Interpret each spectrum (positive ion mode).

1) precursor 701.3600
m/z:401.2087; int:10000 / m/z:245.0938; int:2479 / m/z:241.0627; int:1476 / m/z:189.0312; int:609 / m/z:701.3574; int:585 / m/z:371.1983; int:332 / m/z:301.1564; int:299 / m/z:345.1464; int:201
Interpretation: Tentative composition C35H59O10P2+. (p = 0.75). Retention 508 s.
Peaks: 701.3574: precursor; 401.2087: C20H34O6P+; 245.0938: C11H18O4P+; 241.0627: C11H14O4P+; 189.0312: C7H10O4P+

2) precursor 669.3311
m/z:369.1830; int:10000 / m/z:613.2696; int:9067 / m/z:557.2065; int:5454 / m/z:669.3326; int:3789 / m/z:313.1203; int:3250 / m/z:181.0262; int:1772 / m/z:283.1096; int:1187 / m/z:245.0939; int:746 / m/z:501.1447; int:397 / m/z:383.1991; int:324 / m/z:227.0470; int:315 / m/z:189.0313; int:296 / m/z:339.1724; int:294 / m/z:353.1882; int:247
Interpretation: Neutral losses: C4H8 to 613.2696. Ranked ion formulas (unconfirmed): C41H46N2NaO5+, score 0.23. Retention 524 s.

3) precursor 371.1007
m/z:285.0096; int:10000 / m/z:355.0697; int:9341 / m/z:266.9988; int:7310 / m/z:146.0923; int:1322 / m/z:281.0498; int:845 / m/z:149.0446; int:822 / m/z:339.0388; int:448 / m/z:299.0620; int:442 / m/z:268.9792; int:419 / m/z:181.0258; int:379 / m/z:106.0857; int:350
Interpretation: Reads as siloxane background ion. (p = 0.95). Retention 528 s.

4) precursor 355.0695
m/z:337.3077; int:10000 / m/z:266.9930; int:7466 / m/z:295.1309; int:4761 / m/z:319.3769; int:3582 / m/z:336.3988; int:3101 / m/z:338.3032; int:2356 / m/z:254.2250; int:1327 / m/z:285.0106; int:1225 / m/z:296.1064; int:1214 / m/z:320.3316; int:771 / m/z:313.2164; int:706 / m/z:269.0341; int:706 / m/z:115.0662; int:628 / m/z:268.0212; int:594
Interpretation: Reads as siloxane background ion. This scan alone may not settle the call. (p = 0.93). Retention 530 s.

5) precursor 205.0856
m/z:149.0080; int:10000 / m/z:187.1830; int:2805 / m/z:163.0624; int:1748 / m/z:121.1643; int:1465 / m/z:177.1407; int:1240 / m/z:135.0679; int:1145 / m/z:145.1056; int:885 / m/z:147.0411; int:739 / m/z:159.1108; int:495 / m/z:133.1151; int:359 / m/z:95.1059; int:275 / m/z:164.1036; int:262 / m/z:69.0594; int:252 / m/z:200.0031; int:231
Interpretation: Tentative composition C12H13O3+. This scan alone may not settle the call. Some main peaks are unassigned, so the spectrum may be mixed. Retention 534 s.

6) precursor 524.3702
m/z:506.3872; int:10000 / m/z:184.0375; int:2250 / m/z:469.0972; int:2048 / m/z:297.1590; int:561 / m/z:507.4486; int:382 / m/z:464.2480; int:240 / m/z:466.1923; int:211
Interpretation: Ion formula C26H55NO7P+; adduct and structure open. Some main peaks are unassigned, so the spectrum may be mixed. Retention 546 s.

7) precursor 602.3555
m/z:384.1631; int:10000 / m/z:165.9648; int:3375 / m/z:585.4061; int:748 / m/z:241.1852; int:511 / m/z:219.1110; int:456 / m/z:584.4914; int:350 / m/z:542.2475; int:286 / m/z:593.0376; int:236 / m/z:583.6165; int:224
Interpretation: Likely Cn1c(=O)n(Cc2cc(C(C)(C)C)c(O)c(C(C)(C)C)c2)c(=O)n(Cc2cc(C(C)(C)C)c(O)c(C(C)(C)C)c2)c1=O (C34H49N3O5, [M+Na]+). Likely class: Benzene and substituted derivatives. This scan alone may not settle the call. (p = 0.73). Retention 552 s.
Peaks: 219.1110: C10H16N2NaO2+
Chance of each structure for C34H49N3O5 [M+Na]+: Cn1c(=O)n(Cc2cc(C(C)(C)C)c(O)c(C(C)(C)C)c2)c(=O)n(Cc2cc(C(C)(C)C)c(O)c(C(C)(C)C)c2)c1=O, p=0.73; something else, p=0.27

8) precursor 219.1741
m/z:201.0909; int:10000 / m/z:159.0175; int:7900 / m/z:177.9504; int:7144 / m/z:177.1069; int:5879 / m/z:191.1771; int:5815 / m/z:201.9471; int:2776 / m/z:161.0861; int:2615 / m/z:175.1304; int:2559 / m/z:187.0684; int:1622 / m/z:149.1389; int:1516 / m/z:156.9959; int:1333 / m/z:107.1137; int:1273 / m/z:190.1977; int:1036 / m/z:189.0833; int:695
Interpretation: Tentative composition C15H23O+. This scan alone may not settle the call. Some main peaks are unassigned, so the spectrum may be mixed. Retention 558 s.

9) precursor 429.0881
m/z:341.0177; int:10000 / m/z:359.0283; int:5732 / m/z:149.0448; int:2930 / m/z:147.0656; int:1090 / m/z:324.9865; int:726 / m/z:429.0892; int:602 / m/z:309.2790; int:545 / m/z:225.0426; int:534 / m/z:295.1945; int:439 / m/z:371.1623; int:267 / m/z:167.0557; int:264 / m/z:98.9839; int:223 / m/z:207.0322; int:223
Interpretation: Reads as siloxane background ion. (p = 0.95). Retention 563 s.

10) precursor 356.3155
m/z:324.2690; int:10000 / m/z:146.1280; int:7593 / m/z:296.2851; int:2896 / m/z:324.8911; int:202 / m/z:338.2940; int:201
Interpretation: Tentative composition C21H42NO3+. This scan alone may not settle the call. Some main peaks are unassigned, so the spectrum may be mixed. Retention 565 s.

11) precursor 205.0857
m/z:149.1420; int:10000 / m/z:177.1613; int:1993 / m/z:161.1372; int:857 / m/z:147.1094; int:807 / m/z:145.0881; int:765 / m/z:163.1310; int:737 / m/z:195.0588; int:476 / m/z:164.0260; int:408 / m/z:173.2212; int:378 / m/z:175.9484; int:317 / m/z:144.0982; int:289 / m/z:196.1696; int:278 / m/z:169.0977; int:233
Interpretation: Tentative composition C12H13O3+. This scan alone may not settle the call. Some main peaks are unassigned, so the spectrum may be mixed. Retention 566 s.

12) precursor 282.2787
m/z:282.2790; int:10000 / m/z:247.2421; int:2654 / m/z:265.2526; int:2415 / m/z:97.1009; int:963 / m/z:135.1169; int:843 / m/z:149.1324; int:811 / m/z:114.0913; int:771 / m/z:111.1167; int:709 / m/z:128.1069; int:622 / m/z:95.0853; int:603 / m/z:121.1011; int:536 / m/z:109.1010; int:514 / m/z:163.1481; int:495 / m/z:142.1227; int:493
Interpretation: A weak lead: FA 18:1 amide, C18H35NO, [M+H]+. (p = 0.53). Retention 573 s.
Peaks: 282.2790: precursor; 265.2526: C18H33O+; 247.2421: C18H31+; 149.1324: C11H17+; 142.1227: C8H16NO+; 135.1169: C10H15+; 128.1069: C7H14NO+; 121.1011: C9H13+; 114.0913: C6H12NO+; 111.1167: C8H15+; 109.1010: C8H13+; 97.1009: C7H13+; 95.0853: C7H11+

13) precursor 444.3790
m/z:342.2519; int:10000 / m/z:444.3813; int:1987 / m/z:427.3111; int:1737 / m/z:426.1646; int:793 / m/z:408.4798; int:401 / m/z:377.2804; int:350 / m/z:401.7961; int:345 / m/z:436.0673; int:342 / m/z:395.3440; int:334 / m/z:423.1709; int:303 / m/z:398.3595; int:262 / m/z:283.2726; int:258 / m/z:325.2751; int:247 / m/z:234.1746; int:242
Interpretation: Tentative composition C24H50N3O4+. This scan alone may not settle the call. (p = 0.69). Retention 580 s.

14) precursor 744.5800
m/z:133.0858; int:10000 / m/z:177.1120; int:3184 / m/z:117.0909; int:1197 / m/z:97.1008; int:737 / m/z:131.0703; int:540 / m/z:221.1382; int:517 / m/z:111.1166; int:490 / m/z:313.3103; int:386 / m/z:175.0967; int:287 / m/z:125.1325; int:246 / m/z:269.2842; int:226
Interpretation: [M+NH4]+ of C38H78O12; a weak lead is CCCCCCCCCCCCCCCCOCCOCCOCCOCCOCCOCCOCCOCCOCCOCCOCCO or something close to it. Likely class: Organooxygen compounds. (p = 0.62). Retention 587 s.
Peaks: 221.1382: C10H21O5+; 177.1120: C8H17O4+; 133.0858: C6H13O3+; 131.0703: C6H11O3+; 117.0909: C6H13O2+; 111.1166: C8H15+; 97.1008: C7H13+
Chance of each structure for C38H78O12 [M+NH4]+: CCCCCCCCCCCCCCCCOCCOCCOCCOCCOCCOCCOCCOCCOCCOCCOCCO, p=0.62; something else, p=0.38

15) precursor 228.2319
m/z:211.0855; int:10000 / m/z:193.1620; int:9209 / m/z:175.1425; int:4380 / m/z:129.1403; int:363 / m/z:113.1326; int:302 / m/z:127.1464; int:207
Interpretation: Tentative composition C14H30NO+. This scan alone may not settle the call. Some main peaks are unassigned, so the spectrum may be mixed. Retention 591 s.

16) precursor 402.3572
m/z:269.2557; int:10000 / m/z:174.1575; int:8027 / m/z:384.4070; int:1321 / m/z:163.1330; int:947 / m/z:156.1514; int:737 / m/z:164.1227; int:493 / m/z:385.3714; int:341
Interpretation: Ion formula C23H48NO4+; adduct and structure open. This scan alone may not settle the call. Retention 600 s.

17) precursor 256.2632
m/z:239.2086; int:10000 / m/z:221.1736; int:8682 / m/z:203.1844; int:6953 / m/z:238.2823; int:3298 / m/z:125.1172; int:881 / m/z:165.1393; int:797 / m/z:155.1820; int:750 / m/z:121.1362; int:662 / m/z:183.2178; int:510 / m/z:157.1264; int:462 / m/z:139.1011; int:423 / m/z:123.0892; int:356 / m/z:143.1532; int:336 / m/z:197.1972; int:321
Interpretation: Tentative composition C16H34NO+. This scan alone may not settle the call. Some main peaks are unassigned, so the spectrum may be mixed. Retention 601 s.

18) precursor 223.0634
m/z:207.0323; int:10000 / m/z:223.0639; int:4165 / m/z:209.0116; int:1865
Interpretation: Ion C11H12ClN2O+, likely [M+H]+ of C11H11ClN2O; structure open. (p = 0.70). Retention 609 s.
Peaks: 223.0639: precursor; 207.0323: C10H8ClN2O+

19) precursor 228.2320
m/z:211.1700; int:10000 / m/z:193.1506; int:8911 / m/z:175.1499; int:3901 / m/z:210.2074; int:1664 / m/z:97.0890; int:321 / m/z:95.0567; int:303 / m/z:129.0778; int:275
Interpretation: Ion formula C14H30NO+; adduct and structure open. This scan alone may not settle the call. Some main peaks are unassigned, so the spectrum may be mixed. Retention 612 s.

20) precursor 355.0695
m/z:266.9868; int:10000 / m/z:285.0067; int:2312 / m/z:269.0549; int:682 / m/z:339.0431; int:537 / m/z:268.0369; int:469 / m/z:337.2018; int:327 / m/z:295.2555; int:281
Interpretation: Reads as siloxane background ion. This scan alone may not settle the call. (p = 0.93). Retention 616 s.

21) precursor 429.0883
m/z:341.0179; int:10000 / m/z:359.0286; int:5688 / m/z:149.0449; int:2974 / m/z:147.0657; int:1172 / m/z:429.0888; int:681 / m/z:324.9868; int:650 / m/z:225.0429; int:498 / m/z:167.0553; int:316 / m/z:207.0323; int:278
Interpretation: Reads as siloxane background ion. (p = 0.95). Retention 616 s.

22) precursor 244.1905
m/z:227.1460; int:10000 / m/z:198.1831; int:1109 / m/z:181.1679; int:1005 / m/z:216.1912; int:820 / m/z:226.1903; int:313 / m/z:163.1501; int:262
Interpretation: Tentative composition C13H26NO3+. This scan alone may not settle the call. Some main peaks are unassigned, so the spectrum may be mixed. Retention 620 s.

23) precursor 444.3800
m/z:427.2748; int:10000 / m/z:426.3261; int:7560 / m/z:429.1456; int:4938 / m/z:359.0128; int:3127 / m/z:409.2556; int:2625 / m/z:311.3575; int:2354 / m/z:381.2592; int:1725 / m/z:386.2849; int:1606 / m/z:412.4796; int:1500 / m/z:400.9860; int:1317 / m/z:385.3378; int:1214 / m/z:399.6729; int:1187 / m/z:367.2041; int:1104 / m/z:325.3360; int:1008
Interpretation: Reads as siloxane background ion. This scan alone may not settle the call. (p = 0.93). Retention 622 s.

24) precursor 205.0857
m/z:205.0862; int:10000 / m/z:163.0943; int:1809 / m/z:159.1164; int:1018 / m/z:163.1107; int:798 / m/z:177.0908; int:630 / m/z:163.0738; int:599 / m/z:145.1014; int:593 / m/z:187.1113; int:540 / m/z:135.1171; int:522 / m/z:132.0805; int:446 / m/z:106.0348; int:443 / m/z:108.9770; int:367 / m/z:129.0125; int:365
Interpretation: Tentative composition C12H13O3+. This scan alone may not settle the call. Retention 622 s.

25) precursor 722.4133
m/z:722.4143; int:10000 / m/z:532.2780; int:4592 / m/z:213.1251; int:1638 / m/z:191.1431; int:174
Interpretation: Tentatively Antioxidant TH-1790, Cc1cc(C(C)(C)C)c(O)c(C)c1Cn1c(=O)n(Cc2c(C)cc(C(C)(C)C)c(O)c2C)c(=O)n(Cc2c(C)cc(C(C)(C)C)c(O)c2C)c1=O (C42H57N3O6, [M+Na]+). Likely class: Benzene and substituted derivatives. (p = 0.57). Retention 635 s.
Chance of each structure for C42H57N3O6 [M+Na]+: Antioxidant TH-1790, Cc1cc(C(C)(C)C)c(O)c(C)c1Cn1c(=O)n(Cc2c(C)cc(C(C)(C)C)c(O)c2C)c(=O)n(Cc2c(C)cc(C(C)(C)C)c(O)c2C)c1=O, p=0.57; CCc1cc(Cn2c(=O)n(Cc3cc(CC)c(O)c(C(C)(C)C)c3)c(=O)n(Cc3cc(CC)c(O)c(C(C)(C)C)c3)c2=O)cc(C(C)(C)C)c1O, p=0.04; CC(C)c1cc(Cn2c(=O)n(Cc3cc(C(C)C)c(O)c(C(C)C)c3)c(=O)n(Cc3cc(C(C)C)c(O)c(C(C)C)c3)c2=O)cc(C(C)C)c1O, p=0.04; something else, p=0.35

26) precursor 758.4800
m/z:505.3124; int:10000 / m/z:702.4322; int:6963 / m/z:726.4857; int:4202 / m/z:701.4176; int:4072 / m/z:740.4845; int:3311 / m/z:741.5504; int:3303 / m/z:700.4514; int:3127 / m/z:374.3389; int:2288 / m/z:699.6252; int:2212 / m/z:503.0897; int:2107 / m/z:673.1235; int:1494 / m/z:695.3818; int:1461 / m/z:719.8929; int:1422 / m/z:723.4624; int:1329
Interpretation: Ranked ion formulas (unconfirmed): C50H64NO5+, score 0.13. Retention 636 s.

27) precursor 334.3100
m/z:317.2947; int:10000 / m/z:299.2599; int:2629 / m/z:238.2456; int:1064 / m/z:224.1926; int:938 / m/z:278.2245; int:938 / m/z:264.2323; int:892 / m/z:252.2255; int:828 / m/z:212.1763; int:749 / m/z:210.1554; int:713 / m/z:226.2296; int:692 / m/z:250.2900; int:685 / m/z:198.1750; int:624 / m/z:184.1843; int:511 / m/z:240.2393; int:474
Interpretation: Ion formula C22H40NO+; adduct and structure open. This scan alone may not settle the call. Some main peaks are unassigned, so the spectrum may be mixed. Retention 640 s.

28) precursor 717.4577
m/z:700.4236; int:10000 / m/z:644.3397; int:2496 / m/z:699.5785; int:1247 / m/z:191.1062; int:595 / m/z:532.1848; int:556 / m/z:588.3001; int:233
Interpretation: Tentative composition C42H61N4O6+. This scan alone may not settle the call. Retention 644 s.

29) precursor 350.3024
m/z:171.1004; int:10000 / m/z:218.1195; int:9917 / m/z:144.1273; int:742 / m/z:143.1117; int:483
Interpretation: Ion formula C20H41NNaO2+; adduct and structure open. Another ion of the same compound would help confirm this. Retention 647 s.

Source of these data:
Mass spectrometer: LTQ Velos ETD
Method: LC-MS/MS lipidomics, positive mode
Run type: pooled QC
Title: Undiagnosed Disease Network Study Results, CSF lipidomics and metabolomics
